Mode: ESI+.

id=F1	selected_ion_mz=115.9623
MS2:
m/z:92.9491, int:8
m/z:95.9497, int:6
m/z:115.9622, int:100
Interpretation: Likely inorganic or metal-containing ion. A better scan would help confirm this. Estimated probability 0.78. Retention 13.1 min.

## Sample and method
Organism or sample type: Citrus sinensis
Acquired on: maXis 4G
Preparation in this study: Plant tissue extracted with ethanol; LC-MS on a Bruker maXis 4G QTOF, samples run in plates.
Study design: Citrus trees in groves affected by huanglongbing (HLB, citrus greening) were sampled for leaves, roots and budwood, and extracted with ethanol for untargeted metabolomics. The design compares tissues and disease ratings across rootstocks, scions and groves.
Genotype: rootstock: Cleopatra Mandarin
Material: Leaf
Hlb disease rating: 3
Strain: Temple
Study: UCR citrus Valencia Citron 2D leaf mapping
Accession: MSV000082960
